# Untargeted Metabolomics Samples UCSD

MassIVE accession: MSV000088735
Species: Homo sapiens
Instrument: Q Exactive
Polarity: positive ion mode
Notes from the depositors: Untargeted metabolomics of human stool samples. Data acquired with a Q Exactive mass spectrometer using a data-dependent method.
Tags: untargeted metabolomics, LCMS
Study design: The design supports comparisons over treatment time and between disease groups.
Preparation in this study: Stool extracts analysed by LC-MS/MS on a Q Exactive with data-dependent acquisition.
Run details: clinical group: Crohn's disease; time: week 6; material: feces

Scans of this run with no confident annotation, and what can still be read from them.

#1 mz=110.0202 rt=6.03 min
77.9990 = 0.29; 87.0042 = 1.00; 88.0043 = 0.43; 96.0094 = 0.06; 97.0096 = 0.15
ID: Likely magnesium adduct ion: MgC2H4N3O+. This scan alone may not settle the call. (p = 0.89)

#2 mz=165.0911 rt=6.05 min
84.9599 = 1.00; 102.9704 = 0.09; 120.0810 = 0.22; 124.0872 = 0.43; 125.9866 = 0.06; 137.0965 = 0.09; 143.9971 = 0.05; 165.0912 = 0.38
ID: Fragments with one fitting formula: 137.0965 C9H13O+, 124.0872 C6H10N3+, 120.0810 C8H10N+. No formula scored well. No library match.

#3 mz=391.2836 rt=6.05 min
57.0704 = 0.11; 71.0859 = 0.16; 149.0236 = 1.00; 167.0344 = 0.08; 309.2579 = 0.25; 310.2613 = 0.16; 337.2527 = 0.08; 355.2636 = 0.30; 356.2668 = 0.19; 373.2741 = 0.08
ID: Neutral losses: 2 H2O to 355.2636. Tentative composition C24H39O4+. Class: Benzene and substituted derivatives. (p = 0.84)

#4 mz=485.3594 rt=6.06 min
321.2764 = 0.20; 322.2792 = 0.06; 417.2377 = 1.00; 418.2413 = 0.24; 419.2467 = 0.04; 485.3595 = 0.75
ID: Tentative composition C29H50NaO4+. Another ion of the same compound would help confirm this. Much of the strong signal is not assigned to this ion.

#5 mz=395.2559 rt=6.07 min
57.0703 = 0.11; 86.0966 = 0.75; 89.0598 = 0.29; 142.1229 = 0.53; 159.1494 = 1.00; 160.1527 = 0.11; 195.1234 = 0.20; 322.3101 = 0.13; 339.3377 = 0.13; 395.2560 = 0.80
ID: Fragments with one fitting formula: 159.1494 C8H19N2O+, 142.1229 C8H16NO+, 89.0598 C4H9O2+, 86.0966 C5H12N+, 57.0703 C4H9+. No formula scored well. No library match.

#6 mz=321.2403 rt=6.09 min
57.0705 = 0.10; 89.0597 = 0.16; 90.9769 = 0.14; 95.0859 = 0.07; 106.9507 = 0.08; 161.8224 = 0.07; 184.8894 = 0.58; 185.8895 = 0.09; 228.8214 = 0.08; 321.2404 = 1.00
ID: Tentative composition C18H34NaO3+. This scan alone may not settle the call.

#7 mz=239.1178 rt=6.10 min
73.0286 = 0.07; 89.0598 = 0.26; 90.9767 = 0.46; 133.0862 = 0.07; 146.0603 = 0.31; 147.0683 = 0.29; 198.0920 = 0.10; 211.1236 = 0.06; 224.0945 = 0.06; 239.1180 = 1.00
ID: Neutral losses: CO to 211.1236. Tentative composition C15H15N2O+. The call may need more than this one scan.

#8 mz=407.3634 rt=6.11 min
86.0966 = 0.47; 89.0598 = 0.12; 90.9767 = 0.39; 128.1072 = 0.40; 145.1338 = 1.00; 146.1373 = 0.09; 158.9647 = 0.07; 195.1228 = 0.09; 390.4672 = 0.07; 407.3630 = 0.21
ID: C25H47N2O2+; most likely C25H46N2O2 as [M+H]+. No structure assigned. This scan alone may not settle the call. (p = 0.90).
Possible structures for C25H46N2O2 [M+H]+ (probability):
- CCCCCC=CCC=CCCCCCCCC(=O)NCCCCNC(=O)CC (in silico) 0.13
- something else 0.87
